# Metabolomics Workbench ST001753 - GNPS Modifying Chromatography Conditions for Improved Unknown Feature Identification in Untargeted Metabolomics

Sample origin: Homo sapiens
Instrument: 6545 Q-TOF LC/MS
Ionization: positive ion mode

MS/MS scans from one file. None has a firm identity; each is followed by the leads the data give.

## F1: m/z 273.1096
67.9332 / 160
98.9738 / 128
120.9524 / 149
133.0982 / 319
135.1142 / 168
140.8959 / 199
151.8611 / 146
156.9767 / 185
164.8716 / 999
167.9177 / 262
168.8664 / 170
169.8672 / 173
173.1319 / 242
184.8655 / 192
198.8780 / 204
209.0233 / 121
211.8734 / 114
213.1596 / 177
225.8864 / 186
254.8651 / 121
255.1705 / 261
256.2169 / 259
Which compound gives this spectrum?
Fragments with one fitting formula: 173.1319 C13H17+. Formula: undetermined. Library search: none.

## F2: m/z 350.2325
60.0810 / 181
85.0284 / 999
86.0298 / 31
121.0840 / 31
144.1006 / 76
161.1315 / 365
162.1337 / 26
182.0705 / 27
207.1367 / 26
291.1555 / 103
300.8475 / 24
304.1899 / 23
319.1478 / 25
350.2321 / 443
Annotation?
Ion C20H32NO4+, likely [M+H]+ of C20H31NO4; structure open. Class: Fatty Acyls. (p = 0.75).
Peak assignments: 350.2321 precursor | 161.1315 C12H17+ (C8H15NO4 lost) | 85.0284 C4H5O2+ | 60.0810 C3H10N+
Possible structures for C20H31NO4 [M+H]+ (probability): CC(C)Cc1ccc(C(C)C(=O)OC(CC(=O)[O-])C[N+](C)(C)C)cc1 (in silico), p=15% | none of these, p=85%

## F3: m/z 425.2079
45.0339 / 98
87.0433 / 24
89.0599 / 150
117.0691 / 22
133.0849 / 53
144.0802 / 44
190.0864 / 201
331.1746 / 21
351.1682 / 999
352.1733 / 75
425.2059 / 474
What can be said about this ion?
[M+H]+ of C24H28N2O5; probably benazepril, CCOC(=O)C(CCc1ccccc1)NC1CCc2ccccc2N(CC(=O)O)C1=O or a near isomer. Class: Carboxylic acids and derivatives. (p = 0.85).
Peak assignments: 425.2059 precursor | 351.1682 C21H23N2O3+ (C3H6O2 lost) | 190.0864 C11H12NO2+ | 144.0802 C10H10N+ | 45.0339 C2H5O+
Possible structures for C24H28N2O5 [M+H]+ (probability): benazepril, CCOC(=O)C(CCc1ccccc1)NC1CCc2ccccc2N(CC(=O)O)C1=O, p=85% | none of these, p=15%

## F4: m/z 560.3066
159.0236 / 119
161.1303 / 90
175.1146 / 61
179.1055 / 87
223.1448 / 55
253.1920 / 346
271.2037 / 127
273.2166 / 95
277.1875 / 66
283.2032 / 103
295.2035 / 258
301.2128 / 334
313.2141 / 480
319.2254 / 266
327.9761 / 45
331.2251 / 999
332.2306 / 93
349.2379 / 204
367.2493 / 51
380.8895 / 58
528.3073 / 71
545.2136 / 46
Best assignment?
Tentative composition C27H46NO11+. The call may need more than this one scan.

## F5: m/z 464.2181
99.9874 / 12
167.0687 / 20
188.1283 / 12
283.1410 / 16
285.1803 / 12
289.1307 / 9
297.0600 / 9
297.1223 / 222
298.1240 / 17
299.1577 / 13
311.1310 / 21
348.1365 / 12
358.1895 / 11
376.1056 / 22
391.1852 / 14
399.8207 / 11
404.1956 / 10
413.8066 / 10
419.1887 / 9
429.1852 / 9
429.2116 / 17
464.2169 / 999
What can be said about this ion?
Tentative composition C26H30N3O5+. (p = 0.80).
Peak assignments: 464.2169 precursor | 404.1956 C24H26N3O3+ (C2H4O2 lost) | 376.1056 C21H16N2O5+• | 358.1895 C23H24N3O+ (C3H6O4 lost) | 348.1365 C25H18NO+ (CH12N2O4 lost) | 297.1223 C17H17N2O3+ (C9H13NO2 lost) | 188.1283 C9H18NO3+

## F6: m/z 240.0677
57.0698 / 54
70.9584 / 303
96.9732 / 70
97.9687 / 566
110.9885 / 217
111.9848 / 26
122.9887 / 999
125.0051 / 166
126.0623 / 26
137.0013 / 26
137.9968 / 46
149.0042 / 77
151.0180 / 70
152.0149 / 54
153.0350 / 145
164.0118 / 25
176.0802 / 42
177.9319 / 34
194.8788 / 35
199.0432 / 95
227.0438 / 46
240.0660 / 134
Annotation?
Likely iron adduct ion: FeC10H18NO2+. (p = 0.81)

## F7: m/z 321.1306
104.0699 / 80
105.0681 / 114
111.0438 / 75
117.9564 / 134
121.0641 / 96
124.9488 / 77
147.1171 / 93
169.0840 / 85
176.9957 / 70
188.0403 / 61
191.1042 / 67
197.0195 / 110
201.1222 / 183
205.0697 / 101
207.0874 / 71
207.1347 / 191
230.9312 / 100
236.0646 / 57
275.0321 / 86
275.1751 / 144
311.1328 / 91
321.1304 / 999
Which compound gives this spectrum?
Tentative composition C15H22NaO6+.

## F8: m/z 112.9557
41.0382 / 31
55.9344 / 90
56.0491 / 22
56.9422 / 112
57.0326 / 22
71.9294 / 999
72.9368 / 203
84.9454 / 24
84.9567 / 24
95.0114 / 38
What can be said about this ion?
Likely inorganic or metal-containing ion. (p = 0.80)

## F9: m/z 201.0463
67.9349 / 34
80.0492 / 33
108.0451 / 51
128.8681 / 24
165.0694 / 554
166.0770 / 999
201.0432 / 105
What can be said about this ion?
Tentative composition C13H10Cl+. The call may need more than this one scan. (p = 0.78).
Peak assignments: 166.0770 C13H10+• | 165.0694 C13H9+ (HCl lost)
Possible structures for C13H11ClO [M+H-H2O]+ (probability): 4-Chlorobenzhydrol, OC(c1ccccc1)c1ccc(Cl)cc1, p=39% | none of these, p=61%

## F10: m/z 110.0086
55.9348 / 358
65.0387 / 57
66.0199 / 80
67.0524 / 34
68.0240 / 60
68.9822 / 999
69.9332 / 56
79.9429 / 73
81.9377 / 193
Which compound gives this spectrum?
Likely inorganic or metal-containing ion. (p = 0.80)

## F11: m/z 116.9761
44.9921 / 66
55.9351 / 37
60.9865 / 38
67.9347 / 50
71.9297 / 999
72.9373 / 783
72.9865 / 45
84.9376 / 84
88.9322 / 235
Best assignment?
Likely inorganic or metal-containing ion. (p = 0.80)

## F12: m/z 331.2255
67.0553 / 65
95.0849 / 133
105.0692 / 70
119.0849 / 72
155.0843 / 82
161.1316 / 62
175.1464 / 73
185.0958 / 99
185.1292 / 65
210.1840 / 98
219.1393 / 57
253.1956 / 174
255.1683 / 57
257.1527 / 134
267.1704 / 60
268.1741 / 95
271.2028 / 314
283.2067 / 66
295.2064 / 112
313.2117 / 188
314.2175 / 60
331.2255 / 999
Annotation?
Tentative composition C21H31O3+.

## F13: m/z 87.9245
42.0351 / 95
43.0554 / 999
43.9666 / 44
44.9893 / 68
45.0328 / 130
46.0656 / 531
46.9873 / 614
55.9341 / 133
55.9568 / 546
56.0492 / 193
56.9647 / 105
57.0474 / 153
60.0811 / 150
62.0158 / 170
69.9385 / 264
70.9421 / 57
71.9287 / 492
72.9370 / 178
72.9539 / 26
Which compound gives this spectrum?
Formula: undetermined. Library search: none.

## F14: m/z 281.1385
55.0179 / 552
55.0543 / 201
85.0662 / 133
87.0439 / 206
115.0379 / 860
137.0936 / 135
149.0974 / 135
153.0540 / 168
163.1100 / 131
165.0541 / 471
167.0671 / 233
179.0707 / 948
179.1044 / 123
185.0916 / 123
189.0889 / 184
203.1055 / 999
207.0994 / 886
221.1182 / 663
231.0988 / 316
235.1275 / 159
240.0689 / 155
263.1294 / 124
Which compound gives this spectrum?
Fragments with one fitting formula: 87.0439 C4H7O2+, 55.0543 C4H7+, 55.0179 C3H3O+. Formula: undetermined. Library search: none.

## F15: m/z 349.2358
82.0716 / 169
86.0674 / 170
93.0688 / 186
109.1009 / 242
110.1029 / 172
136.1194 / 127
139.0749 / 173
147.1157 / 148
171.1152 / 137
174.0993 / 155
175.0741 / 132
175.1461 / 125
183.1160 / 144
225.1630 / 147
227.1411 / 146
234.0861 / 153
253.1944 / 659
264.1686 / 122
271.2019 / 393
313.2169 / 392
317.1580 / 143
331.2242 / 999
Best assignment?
Tentative composition C21H33O4+.
